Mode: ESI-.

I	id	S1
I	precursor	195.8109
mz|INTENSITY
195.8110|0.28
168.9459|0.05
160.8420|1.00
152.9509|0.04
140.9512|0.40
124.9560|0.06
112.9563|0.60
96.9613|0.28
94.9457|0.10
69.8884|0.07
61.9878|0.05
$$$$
Likely inorganic or metal-containing ion.

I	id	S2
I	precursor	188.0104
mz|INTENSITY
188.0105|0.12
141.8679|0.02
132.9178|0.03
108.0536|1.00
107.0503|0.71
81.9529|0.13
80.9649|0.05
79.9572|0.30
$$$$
Losses from the precursor: SO3 to 108.0536. No confident formula. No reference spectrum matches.

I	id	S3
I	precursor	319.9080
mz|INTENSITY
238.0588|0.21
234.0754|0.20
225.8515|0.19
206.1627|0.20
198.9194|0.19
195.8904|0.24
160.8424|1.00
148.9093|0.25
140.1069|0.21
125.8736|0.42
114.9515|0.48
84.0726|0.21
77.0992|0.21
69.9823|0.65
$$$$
Likely inorganic or metal-containing ion.

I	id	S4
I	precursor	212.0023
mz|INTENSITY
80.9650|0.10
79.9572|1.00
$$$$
Likely inorganic or metal-containing ion.

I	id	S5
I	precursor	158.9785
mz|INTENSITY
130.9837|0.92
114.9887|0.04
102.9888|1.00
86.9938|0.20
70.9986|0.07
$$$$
Probably not a sample metabolite as such: magnesium adduct ion, MgC3H3O6-.

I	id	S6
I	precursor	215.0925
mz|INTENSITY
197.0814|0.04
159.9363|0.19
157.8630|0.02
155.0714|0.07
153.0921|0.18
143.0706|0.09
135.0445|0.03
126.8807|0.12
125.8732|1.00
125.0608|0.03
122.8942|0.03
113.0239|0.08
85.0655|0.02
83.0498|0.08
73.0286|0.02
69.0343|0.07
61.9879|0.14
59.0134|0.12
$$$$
Tentative composition C10H15O5-. Some main peaks are unassigned, so the spectrum may be mixed.

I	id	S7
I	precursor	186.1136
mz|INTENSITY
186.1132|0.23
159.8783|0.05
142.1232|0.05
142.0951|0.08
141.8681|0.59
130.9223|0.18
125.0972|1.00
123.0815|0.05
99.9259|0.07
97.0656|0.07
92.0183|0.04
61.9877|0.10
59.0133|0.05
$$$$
No confident formula. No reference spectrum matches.

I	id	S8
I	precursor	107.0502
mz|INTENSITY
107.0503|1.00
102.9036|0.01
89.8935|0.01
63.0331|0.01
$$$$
The ion is C7H7O-.

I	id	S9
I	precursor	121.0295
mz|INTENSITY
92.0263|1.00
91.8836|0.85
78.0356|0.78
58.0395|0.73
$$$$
Ion C7H5O2-, likely [M-H]- of C7H6O2; structure open. Some main peaks are unassigned, so the spectrum may be mixed.

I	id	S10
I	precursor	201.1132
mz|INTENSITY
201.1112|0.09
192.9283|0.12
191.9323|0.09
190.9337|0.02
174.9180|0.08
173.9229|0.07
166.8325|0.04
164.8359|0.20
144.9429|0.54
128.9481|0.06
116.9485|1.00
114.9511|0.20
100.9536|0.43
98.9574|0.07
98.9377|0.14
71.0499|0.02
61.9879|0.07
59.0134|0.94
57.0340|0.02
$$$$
The ion is C10H17O4-. Some main peaks are unassigned, so the spectrum may be mixed.

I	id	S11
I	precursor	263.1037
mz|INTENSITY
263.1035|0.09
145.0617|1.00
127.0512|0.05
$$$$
Tentatively Phenylacetylglutamine, NC(=O)CCC(NC(=O)Cc1ccccc1)C(=O)O or a related isomer (C13H16N2O4, [M-H]-).
Candidates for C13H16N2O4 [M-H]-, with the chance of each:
Phenylacetylglutamine, NC(=O)CCC(NC(=O)Cc1ccccc1)C(=O)O, p=0.27
other, p=0.73
Annotated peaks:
127.0512: C5H7N2O2-
145.0617: C5H9N2O3-
263.1035: precursor

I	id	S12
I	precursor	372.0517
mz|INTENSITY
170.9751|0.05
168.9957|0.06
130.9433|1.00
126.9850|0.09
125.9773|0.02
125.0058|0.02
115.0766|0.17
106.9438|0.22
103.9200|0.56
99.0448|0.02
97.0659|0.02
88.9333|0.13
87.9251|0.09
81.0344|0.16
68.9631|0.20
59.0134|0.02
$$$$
Likely inorganic or metal-containing ion.

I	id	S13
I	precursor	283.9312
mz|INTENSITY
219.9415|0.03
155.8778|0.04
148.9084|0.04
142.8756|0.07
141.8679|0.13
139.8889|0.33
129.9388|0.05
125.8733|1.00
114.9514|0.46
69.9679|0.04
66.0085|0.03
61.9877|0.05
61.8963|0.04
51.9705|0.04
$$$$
Likely inorganic or metal-containing ion.

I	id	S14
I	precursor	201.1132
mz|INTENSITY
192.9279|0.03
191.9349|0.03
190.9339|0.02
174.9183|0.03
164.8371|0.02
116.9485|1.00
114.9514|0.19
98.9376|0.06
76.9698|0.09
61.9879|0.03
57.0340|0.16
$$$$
Ion C10H17O4-, likely [M-H]- of C10H18O4; structure open. Some main peaks are unassigned, so the spectrum may be mixed.

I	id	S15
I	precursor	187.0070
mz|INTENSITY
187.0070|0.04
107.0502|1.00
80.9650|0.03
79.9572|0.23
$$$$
[M-H]- of C7H8O4S, probably p-Cresol sulfate, Cc1ccc(OS(=O)(=O)O)cc1. Likely class: Organic sulfuric acids and derivatives.
Candidates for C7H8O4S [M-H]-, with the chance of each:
p-Cresol sulfate, Cc1ccc(OS(=O)(=O)O)cc1, p=0.74
o-cresol sulfate, Cc1ccccc1OS(=O)(=O)O, p=0.05
other, p=0.21
Annotated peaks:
107.0502: C7H7O- loss of SO3
187.0070: precursor

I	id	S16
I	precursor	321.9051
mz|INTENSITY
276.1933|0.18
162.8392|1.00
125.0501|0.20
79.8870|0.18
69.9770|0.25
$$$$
Likely inorganic or metal-containing ion.
